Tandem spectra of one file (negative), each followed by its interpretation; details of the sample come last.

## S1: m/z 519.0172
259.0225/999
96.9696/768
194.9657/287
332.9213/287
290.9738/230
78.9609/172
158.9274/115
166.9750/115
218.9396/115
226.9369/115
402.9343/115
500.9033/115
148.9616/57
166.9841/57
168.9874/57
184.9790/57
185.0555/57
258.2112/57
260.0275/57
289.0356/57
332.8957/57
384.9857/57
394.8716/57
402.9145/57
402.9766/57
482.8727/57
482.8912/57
Likely inorganic or metal-containing ion. Elutes at 7.9 min.

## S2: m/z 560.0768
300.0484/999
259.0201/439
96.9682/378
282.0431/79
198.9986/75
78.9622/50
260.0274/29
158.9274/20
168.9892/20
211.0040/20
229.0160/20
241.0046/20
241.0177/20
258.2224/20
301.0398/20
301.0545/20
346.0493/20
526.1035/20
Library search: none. Tentative formulas, best first: C16H23N3O17P-, score 0.19. Elutes at 7.7 min.

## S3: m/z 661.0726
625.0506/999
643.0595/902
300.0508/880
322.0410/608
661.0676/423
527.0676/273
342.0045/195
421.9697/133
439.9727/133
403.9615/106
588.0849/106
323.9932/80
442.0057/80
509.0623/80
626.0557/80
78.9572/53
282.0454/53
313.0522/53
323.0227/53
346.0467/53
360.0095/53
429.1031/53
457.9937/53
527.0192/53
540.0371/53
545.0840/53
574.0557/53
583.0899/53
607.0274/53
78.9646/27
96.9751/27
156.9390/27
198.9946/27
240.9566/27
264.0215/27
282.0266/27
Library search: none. No confident formula. Precursor loses H2O to 643.0595, 2 H2O to 625.0506. Elutes at 7.7 min.

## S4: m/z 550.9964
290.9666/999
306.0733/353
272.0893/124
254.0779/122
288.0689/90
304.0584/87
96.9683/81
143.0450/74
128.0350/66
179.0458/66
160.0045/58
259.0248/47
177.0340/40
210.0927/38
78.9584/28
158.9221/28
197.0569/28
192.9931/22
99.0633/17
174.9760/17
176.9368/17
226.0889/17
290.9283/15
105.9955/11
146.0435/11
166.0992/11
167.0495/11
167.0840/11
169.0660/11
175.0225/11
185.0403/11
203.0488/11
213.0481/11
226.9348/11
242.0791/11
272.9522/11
Ion C11H22O19P3-, likely [M-H]- of C11H23O19P3; structure open. Class: Organooxygen compounds. Elutes at 7.9 min.
Structure candidates for C11H23O19P3 [M-H]-, most likely first: 4% O=P(O)(O)OC1OC(COP(=O)(O)OP(=O)(O)OC2OC(CO)C(O)C(O)C2O)C(O)C1O (in silico); 3% O=P(O)(O)OC1C(O)C(O)C(O)C(O)C1OP(=O)(O)OC1C(O)C(O)C(O)C1OP(=O)(O)O (in silico); 3% O=P(O)(O)OC1C(O)C(O)C(O)C(OP(=O)(O)OC2C(O)C(O)C(O)C2OP(=O)(O)O)C1O (in silico); 90% none of these
Peak assignments: 96.9683 H2O4P-; 290.9666 C5H9O10P2-

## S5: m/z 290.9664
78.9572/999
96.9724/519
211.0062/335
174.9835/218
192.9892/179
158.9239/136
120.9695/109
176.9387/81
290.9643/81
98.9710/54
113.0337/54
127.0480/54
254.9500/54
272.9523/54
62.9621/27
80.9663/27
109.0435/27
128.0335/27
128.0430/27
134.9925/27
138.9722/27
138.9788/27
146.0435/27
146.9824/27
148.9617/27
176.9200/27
Ion C5H9O10P2-, likely [M-H]- of C5H10O10P2; structure open. Much of the strong signal is not assigned to this ion. Elutes at 7.8 min.

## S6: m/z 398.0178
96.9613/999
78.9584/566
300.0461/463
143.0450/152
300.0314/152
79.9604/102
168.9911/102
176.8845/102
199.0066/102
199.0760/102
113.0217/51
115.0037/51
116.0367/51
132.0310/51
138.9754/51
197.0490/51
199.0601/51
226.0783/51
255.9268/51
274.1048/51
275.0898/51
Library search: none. No confident formula. By mass alone: 143.0450 C5H7N2O3-, 115.0037 C4H3O4-. Elutes at 7.7 min.

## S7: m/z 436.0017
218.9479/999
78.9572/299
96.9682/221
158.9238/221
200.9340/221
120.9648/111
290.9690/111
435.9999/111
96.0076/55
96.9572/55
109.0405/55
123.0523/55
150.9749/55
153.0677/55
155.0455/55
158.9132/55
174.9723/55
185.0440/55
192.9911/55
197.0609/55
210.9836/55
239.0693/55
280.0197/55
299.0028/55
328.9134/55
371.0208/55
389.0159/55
Likely inorganic or metal-containing ion. Elutes at 7.9 min.

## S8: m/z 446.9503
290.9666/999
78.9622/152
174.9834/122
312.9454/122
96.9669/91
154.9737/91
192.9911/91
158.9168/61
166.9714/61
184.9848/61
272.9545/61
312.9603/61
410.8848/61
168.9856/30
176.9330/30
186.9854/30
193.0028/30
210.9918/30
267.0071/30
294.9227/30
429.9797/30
Likely inorganic or metal-containing ion. Elutes at 7.9 min.

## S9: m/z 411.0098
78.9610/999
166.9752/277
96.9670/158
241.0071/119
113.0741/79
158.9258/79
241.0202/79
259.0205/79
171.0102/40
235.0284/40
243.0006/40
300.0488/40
Likely inorganic or metal-containing ion. Elutes at 7.8 min.

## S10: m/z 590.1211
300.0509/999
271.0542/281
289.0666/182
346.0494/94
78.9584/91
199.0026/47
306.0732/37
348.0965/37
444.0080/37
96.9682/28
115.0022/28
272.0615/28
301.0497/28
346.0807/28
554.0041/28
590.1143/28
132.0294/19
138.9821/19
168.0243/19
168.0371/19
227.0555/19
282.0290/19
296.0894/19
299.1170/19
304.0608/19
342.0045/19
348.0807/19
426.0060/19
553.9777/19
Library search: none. Tentative formulas, best first: C30H25NO10P-, score 0.35. Elutes at 7.7 min.

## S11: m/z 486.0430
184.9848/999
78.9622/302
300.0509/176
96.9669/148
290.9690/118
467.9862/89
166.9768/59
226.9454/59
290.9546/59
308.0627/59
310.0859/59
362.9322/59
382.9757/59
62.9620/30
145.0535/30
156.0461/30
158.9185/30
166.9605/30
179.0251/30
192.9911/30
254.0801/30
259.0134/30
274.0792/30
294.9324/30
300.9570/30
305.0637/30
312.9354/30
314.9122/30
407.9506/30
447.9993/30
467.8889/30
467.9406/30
Likely inorganic or metal-containing ion. Elutes at 7.9 min.

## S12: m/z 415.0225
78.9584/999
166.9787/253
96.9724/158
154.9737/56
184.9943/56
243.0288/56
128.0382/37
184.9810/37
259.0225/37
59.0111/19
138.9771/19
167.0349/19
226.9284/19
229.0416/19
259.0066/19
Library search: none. Tentative formulas, best first: C11H16N2O11PS-, score 0.13. Elutes at 7.9 min.

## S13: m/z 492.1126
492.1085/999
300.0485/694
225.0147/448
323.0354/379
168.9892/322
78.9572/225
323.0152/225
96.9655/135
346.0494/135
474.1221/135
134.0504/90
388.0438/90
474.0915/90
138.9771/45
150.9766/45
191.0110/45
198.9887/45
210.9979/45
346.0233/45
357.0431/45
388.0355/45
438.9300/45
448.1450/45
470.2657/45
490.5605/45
Ion C15H27NO15P-, likely [M+CH3COO]- of C13H24NO13P; structure open. This ion alone may not settle the call. Elutes at 7.7 min.
Peak assignments: 168.9892 C3H6O6P-; 191.0110 C6H8O5P-; 300.0485 C8H15NO9P-; 323.0354 C7H16O12P-; 388.0438 C14H15NO10P-; 492.1085 C15H27NO15P- precursor

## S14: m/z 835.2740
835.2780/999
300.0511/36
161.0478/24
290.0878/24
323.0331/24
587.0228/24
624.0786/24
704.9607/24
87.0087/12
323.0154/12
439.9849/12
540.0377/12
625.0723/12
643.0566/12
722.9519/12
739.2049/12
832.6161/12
Ion C31H51N2O24-, likely [M-H]- of C31H52N2O24; structure open. A better scan would help confirm this. Elutes at 7.6 min.
Structure candidates for C31H52N2O24 [M-H]-, most likely first: 4% beta-GalpNAc-(1->4)-[alpha-Neup5Ac-(2->3)]-Galp-(1->4)-Glcp, CC(=O)NC1C(OC2C(CO)OC(OC3C(CO)OC(O)C(O)C3O)C(O)C2OC2(C(=O)O)CC(O)C(NC(C)=O)C(C(O)C(O)CO)O2)OC(CO)C(O)C1O; 3% alpha-Neup5Ac-(2->3)-Galp-(1->4)-GlcpNAc-(1->2)-Manp, CC(=O)NC1C(OC2C(O)OC(CO)C(O)C2O)OC(CO)C(OC2OC(CO)C(O)C(OC3(C(=O)O)CC(O)C(NC(C)=O)C(C(O)C(O)CO)O3)C2O)C1O; 3% CC(=O)NC1C(O)CC(OC2C(OC3C(O)C(CO)OC(OC4C(O)C(O)OC(CO)C4O)C3NC(C)=O)OC(CO)C(O)C2O)(C(=O)O)OC1C(O)C(O)CO; 3% CC(=O)NC1C(OC2CC(OC3C(OC4C(CO)OC(O)C(O)C4O)OC(CO)C(O)C3O)(C(=O)O)OC(C(O)C(O)CO)C2NC(C)=O)OC(CO)C(O)C1O; 87% none of these
Peak assignments: 87.0087 C3H3O3-; 290.0878 C11H16NO8-; 300.0511 C15H10NO6-; 323.0154 C12H7N2O9-; 625.0723 C18H25O24-; 739.2049 C28H39N2O21-; 835.2780 C31H51N2O24- precursor

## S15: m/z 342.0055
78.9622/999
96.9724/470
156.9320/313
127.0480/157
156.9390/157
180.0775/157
Likely inorganic or metal-containing ion. Elutes at 7.8 min.

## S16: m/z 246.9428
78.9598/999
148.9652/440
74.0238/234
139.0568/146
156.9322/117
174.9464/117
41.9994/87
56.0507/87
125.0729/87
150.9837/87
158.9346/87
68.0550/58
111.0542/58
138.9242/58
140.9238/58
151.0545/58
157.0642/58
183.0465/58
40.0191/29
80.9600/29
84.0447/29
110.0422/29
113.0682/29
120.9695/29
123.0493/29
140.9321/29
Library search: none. No confident formula. Precursor loses H3PO4 to 148.9652. The spectrum may be mixed. Elutes at 7.8 min.

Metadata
Species: Homo sapiens
MS platform: ABI Sciex 6600 TripleTOF
Material: Cultured cells
Genotype: wild type
Strain: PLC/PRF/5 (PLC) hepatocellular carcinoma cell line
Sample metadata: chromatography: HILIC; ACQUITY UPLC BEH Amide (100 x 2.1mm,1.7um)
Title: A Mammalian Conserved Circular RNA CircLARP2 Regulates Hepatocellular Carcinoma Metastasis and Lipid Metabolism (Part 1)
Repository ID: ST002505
